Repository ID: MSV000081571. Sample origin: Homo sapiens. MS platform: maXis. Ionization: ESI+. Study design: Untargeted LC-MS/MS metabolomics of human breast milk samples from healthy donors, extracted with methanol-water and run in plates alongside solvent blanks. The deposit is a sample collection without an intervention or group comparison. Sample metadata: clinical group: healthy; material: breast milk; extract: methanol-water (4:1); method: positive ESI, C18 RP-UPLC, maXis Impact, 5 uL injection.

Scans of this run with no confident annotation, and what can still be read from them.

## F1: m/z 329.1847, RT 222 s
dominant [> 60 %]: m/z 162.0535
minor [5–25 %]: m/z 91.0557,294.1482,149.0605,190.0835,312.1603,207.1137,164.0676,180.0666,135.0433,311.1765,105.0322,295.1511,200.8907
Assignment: Composition C19H25N2O3+; not identified further. A better scan would help confirm this.

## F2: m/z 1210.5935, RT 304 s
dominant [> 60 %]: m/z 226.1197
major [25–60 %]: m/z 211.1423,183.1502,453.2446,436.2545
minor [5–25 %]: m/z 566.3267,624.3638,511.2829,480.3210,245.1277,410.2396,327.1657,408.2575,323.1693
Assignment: Formula: undetermined. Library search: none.

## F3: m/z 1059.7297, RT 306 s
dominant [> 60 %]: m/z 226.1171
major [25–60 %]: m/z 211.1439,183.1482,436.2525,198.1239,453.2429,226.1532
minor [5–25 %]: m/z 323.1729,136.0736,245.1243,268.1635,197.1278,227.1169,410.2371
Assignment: Formula: undetermined. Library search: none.

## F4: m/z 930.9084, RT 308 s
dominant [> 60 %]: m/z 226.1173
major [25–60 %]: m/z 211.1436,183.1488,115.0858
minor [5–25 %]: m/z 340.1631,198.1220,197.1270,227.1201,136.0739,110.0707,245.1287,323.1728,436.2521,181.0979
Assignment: Small ions: 115.0858 C5H11N2O+, 110.0707 C5H8N3+. Commonly read as 110.0707 (histidine immonium), though other structures fit. Formula: undetermined. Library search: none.

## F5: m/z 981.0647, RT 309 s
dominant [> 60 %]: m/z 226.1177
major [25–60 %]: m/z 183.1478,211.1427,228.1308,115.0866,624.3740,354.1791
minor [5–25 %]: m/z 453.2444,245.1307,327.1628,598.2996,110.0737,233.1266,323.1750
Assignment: Small ions: 115.0866 C5H11N2O+. Formula: undetermined. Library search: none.

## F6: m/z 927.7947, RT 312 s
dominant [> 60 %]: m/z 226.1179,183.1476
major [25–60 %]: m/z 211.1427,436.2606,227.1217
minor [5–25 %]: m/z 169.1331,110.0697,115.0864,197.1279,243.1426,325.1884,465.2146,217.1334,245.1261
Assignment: Small ions: 115.0864 C5H11N2O+. Formula: undetermined. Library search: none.
